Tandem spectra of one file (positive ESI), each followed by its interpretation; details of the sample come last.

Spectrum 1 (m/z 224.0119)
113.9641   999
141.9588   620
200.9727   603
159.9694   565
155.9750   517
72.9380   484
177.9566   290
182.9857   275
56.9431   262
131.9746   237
Likely inorganic or metal-containing ion. Confidence 0.80. Elutes at 819 s.

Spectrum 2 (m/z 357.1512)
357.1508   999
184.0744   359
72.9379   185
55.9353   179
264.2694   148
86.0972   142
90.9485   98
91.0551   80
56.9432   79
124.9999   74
No confident match or formula. Elutes at 820 s.

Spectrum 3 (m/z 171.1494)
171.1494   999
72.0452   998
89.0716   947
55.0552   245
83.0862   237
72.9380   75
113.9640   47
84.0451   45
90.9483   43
Tentatively 3-Cyclohexyl-1,1-dimethylurea, CN(C)C(=O)NC1CCCCC1 (C9H18N2O, [M+H]+). Confidence 0.54. Elutes at 823 s.
Peaks:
- m/z 55.0552 C4H7+
- m/z 72.0452 C3H6NO+ (loss of C6H13N)
- m/z 83.0862 C6H11+ (loss of C3H8N2O)
- m/z 84.0451 C4H6NO+ (loss of C5H13N)
- m/z 89.0716 C3H9N2O+ (loss of C6H10)
- m/z 171.1494 precursor
Ranked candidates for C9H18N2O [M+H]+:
- 54% 3-Cyclohexyl-1,1-dimethylurea, CN(C)C(=O)NC1CCCCC1
- 46% none of these

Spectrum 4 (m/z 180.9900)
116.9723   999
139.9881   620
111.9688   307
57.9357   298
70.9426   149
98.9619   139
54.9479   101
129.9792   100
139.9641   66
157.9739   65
Likely inorganic or metal-containing ion. Confidence 0.80. Elutes at 823 s.

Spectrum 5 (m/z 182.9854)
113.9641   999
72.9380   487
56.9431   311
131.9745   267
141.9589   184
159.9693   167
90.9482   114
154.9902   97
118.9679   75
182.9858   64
Likely inorganic or metal-containing ion. Confidence 0.80. Elutes at 823 s.

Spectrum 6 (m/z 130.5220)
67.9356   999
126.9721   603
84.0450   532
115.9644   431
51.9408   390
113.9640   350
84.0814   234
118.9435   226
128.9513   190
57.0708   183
Likely inorganic or metal-containing ion. Confidence 0.80. Elutes at 829 s.

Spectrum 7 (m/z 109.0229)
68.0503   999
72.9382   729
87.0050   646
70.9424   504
Likely inorganic or metal-containing ion. This scan alone may not settle the call. Confidence 0.78. Elutes at 830 s.

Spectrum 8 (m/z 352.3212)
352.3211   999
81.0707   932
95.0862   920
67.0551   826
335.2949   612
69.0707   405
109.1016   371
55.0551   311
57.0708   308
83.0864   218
Ion C22H42NO2+, likely [M+NH4]+ of C22H38O2; structure open. Class: Fatty Acyls. Confidence 0.90. Elutes at 830 s.
Peaks:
- m/z 55.0551 C4H7+
- m/z 57.0708 C4H9+
- m/z 67.0551 C5H7+
- m/z 69.0707 C5H9+
- m/z 81.0707 C6H9+
- m/z 83.0864 C6H11+
- m/z 95.0862 C7H11+
- m/z 109.1016 C8H13+
- m/z 335.2949 C22H39O2+ (loss of NH3)
- m/z 352.3211 precursor

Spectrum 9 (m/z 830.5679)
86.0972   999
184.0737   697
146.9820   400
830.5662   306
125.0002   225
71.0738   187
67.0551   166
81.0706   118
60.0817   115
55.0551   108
Ion C46H82NNaO8P+, likely [M+Na]+ of C46H82NO8P; structure open. Class: Glycerophospholipids. Confidence 0.89. Elutes at 830 s.
Peaks:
- m/z 55.0551 C4H7+
- m/z 60.0817 C3H10N+
- m/z 67.0551 C5H7+
- m/z 81.0706 C6H9+
- m/z 86.0972 C5H12N+
- m/z 146.9820 C2H5NaO4P+
- m/z 830.5662 precursor

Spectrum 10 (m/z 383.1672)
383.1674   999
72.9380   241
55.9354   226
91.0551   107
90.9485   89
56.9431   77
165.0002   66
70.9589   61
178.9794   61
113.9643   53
No annotation. Elutes at 832 s.

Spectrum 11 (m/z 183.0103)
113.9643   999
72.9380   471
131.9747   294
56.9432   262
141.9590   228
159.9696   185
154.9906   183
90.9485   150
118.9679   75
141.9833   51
Likely inorganic or metal-containing ion. Confidence 0.80. Elutes at 835 s.

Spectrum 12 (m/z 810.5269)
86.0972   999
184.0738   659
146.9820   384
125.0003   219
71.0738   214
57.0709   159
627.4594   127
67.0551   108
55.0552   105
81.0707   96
Unknown. Elutes at 838 s.

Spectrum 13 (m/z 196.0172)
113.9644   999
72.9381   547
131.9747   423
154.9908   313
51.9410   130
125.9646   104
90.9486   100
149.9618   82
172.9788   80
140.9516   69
Likely inorganic or metal-containing ion. Confidence 0.80. Elutes at 838 s.

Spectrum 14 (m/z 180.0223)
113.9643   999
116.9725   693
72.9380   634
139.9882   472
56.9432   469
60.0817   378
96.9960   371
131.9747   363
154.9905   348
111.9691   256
Likely inorganic or metal-containing ion. Confidence 0.80. Elutes at 840 s.

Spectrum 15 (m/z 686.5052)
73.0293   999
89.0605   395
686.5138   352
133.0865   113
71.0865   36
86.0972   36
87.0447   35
Ion C34H72NO12+, likely [M+NH4]+ of C34H68O12; structure open. Class: Carboxylic acids and derivatives. This scan alone may not settle the call. Confidence 0.90. Elutes at 840 s.
Peaks:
- m/z 73.0293 C3H5O2+
- m/z 89.0605 C4H9O2+
- m/z 133.0865 C6H13O3+
- m/z 686.5138 precursor
Ranked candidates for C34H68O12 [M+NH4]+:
- 14% CCCCCCCCCCCCCOCCOCCOCCOCCOCCOCCOCCOCCOCCOCCC(=O)O
- 10% CCCCCCCCCCCCCOCCOCCOCCOCCOCCOCCOCCOCCOCCOCCOC=O (in silico)
- 76% none of these

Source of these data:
Organism or sample type: Mus musculus
MS platform: Q Exactive
Preparation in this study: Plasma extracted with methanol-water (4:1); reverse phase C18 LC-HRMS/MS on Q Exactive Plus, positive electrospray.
Method: C18 positive, Q Exactive Plus
Strain: C57Bl/6j
Material: blood plasma
Treatment: control diet
Health: healthy
Extract: methanol-water (4:1)
Title: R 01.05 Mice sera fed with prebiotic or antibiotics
